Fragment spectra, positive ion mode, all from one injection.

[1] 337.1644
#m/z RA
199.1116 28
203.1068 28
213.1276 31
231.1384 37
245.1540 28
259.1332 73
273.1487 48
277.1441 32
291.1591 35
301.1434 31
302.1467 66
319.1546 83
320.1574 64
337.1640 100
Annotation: Unassigned. It comes off at 418 s.

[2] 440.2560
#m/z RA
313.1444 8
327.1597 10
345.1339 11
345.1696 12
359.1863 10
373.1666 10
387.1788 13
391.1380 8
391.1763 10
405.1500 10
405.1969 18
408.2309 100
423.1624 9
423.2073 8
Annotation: No confident match or formula. It comes off at 432 s.

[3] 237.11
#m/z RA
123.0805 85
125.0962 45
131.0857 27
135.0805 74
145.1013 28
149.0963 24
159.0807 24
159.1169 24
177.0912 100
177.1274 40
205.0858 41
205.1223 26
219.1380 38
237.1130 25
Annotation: Low-mass fragments fit 125.0962 C8H13O+, 123.0805 C8H11O+. It comes off at 454 s.

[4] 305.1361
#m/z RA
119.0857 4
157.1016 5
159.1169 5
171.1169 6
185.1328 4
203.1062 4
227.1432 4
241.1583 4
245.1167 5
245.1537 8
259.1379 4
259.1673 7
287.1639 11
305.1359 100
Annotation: Low-mass fragments fit 159.1169 C12H15+, 119.0857 C9H11+. It comes off at 461 s.

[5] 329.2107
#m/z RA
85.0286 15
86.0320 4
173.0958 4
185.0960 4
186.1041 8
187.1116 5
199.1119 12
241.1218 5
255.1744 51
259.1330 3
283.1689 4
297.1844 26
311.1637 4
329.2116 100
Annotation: Low-mass fragments fit 85.0286 C4H5O2+. It comes off at 469 s.

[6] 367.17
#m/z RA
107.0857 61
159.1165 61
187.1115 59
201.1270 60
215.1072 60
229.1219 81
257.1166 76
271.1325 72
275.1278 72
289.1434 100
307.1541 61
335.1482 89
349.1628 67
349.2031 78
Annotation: Likely calcium adduct ion: CaC14H33NO5S+. (p = 0.51). It comes off at 474 s.

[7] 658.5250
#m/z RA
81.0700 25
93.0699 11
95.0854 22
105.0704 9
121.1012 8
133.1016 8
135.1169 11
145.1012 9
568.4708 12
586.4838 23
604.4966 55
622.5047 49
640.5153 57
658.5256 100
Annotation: Low-mass fragments fit 135.1169 C10H15+, 133.1016 C10H13+, 121.1012 C9H13+, 105.0704 C8H9+, 95.0854 C7H11+, 93.0699 C7H9+, 81.0700 C6H9+. It comes off at 490 s.

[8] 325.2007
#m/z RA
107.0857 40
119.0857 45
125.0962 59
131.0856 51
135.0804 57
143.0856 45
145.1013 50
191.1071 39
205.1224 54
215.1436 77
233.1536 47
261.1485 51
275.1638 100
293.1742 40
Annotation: Low-mass fragments fit 135.0804 C9H11O+, 131.0856 C10H11+, 125.0962 C8H13O+, 119.0857 C9H11+, 107.0857 C8H11+. It comes off at 494 s.

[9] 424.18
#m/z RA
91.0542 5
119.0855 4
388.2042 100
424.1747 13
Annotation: Low-mass fragments fit 91.0542 C7H7+. It comes off at 496 s.

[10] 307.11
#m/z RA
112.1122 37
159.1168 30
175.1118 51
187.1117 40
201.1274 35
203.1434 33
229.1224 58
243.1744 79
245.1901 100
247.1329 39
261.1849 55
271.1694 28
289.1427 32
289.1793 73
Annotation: Low-mass fragments fit 159.1168 C12H15+, 112.1122 C7H14N+. It comes off at 498 s.

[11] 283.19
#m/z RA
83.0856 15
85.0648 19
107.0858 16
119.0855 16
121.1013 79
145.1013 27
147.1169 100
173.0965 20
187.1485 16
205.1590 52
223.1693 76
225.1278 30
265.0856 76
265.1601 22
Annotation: Low-mass fragments fit 147.1169 C11H15+, 121.1013 C9H13+, 119.0855 C9H11+, 107.0858 C8H11+, 85.0648 C5H9O+, 83.0856 C6H11+. It comes off at 498 s.

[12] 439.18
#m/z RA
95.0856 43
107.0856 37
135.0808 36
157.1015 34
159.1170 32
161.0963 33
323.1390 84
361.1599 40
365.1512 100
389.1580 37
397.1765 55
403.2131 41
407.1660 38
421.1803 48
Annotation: Low-mass fragments fit 159.1170 C12H15+, 135.0808 C9H11O+, 107.0856 C8H11+, 95.0856 C7H11+. It comes off at 505 s.

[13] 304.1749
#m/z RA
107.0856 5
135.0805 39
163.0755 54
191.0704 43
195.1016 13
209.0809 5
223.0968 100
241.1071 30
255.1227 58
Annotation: Low-mass fragments fit 135.0805 C9H11O+, 107.0856 C8H11+. It comes off at 509 s.

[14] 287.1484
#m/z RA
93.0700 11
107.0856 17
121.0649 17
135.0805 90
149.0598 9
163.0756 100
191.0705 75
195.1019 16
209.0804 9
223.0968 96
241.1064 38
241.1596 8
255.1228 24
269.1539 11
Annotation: Low-mass fragments fit 135.0805 C9H11O+, 121.0649 C8H9O+, 107.0856 C8H11+, 93.0700 C7H9+. It comes off at 509 s.

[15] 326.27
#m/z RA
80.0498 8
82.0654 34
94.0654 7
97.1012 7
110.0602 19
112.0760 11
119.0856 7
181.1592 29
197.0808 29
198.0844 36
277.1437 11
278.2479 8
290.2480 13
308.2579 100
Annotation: Low-mass fragments fit 119.0856 C9H11+, 112.0760 C6H10NO+, 110.0602 C6H8NO+, 97.1012 C7H13+, 94.0654 C6H8N+, 82.0654 C5H8N+, 80.0498 C5H6N+. It comes off at 535 s.

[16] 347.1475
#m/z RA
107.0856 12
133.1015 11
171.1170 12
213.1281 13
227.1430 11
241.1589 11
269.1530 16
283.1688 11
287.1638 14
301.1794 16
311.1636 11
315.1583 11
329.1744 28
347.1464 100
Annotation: Likely metal adduct ion. (p = 0.54). It comes off at 536 s.

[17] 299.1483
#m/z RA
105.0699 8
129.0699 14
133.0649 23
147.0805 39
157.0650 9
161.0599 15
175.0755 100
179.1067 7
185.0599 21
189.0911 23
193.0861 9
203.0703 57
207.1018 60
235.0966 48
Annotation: Low-mass fragments fit 129.0699 C10H9+, 105.0699 C8H9+. It comes off at 540 s.

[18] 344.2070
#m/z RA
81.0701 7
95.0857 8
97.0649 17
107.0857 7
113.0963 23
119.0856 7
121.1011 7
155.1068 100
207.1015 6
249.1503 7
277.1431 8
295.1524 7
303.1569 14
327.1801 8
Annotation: Low-mass fragments fit 155.1068 C9H15O2+, 121.1011 C9H13+, 119.0856 C9H11+, 113.0963 C7H13O+, 107.0857 C8H11+, 97.0649 C6H9O+, 95.0857 C7H11+, 81.0701 C6H9+. It comes off at 540 s.

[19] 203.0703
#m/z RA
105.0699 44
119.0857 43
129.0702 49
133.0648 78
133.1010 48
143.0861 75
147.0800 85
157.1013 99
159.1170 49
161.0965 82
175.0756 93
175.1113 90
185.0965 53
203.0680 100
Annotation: Low-mass fragments fit 143.0861 C11H11+, 129.0702 C10H9+, 105.0699 C8H9+. It comes off at 542 s.

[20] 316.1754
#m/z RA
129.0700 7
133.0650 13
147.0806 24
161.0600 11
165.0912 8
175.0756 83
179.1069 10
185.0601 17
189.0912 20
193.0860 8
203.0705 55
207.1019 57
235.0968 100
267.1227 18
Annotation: Low-mass fragments fit 165.0912 C10H13O2+. It comes off at 542 s.

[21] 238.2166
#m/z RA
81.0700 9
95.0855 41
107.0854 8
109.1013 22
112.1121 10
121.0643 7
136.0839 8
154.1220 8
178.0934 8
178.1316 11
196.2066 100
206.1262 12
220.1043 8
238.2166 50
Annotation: Low-mass fragments fit 112.1121 C7H14N+, 109.1013 C8H13+, 107.0854 C8H11+, 95.0855 C7H11+, 81.0700 C6H9+. It comes off at 545 s.

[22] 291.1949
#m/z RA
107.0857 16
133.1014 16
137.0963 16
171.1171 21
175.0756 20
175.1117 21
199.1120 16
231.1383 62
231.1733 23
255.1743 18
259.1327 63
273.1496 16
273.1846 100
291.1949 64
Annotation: Low-mass fragments fit 171.1171 C13H15+, 137.0963 C9H13O+, 133.1014 C10H13+, 107.0857 C8H11+. It comes off at 545 s.

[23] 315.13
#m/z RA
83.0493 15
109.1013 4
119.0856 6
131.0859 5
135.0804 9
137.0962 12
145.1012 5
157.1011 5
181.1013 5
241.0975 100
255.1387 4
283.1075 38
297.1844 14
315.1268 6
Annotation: Low-mass fragments fit 137.0962 C9H13O+, 135.0804 C9H11O+, 119.0856 C9H11+, 83.0493 C5H7O+. It comes off at 548 s.

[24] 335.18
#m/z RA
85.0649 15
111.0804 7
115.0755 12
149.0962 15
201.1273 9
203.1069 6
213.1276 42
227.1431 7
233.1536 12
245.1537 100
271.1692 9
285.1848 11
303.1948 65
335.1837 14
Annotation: Likely calcium adduct ion: CaC14H33NO3S+. (p = 0.54). It comes off at 552 s.

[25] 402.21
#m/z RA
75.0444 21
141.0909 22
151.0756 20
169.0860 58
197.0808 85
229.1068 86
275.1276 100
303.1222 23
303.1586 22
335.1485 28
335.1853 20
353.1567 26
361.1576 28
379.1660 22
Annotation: Low-mass fragments fit 151.0756 C9H11O2+, 141.0909 C8H13O2+, 75.0444 C3H7O2+. It comes off at 553 s.

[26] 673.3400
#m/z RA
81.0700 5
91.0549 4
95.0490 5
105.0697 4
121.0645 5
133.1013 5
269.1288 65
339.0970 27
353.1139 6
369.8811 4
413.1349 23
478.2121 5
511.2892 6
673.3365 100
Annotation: Low-mass fragments fit 133.1013 C10H13+, 121.0645 C8H9O+, 105.0697 C8H9+, 95.0490 C6H7O+, 91.0549 C7H7+, 81.0700 C6H9+. It comes off at 559 s.

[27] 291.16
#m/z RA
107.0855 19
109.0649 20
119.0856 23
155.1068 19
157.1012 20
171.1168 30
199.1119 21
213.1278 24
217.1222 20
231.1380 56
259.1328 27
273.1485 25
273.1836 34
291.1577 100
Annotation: Low-mass fragments fit 171.1168 C13H15+, 155.1068 C9H15O2+, 119.0856 C9H11+, 109.0649 C7H9O+, 107.0855 C8H11+. It comes off at 566 s.

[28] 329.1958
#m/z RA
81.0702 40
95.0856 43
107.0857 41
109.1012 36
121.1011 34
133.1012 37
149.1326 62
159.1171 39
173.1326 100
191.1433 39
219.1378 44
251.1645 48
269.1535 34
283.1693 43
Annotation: Low-mass fragments fit 149.1326 C11H17+, 133.1012 C10H13+, 121.1011 C9H13+, 109.1012 C8H13+, 107.0857 C8H11+, 95.0856 C7H11+, 81.0702 C6H9+. It comes off at 571 s.

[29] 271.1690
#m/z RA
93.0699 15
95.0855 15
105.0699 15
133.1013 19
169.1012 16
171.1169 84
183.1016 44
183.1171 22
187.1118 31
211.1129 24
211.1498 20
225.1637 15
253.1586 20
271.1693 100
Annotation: Low-mass fragments fit 171.1169 C13H15+, 169.1012 C13H13+, 133.1013 C10H13+, 105.0699 C8H9+, 95.0855 C7H11+, 93.0699 C7H9+. It comes off at 578 s.

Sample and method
Source given for the study: environmental samples
Instrument: Q Exactive
Preparation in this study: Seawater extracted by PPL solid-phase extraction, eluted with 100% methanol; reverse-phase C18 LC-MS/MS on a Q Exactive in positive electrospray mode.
Latitude and longitude as deposited: 34.85 N, 121.44 W
Material: seawater dissolved organic matter
Method: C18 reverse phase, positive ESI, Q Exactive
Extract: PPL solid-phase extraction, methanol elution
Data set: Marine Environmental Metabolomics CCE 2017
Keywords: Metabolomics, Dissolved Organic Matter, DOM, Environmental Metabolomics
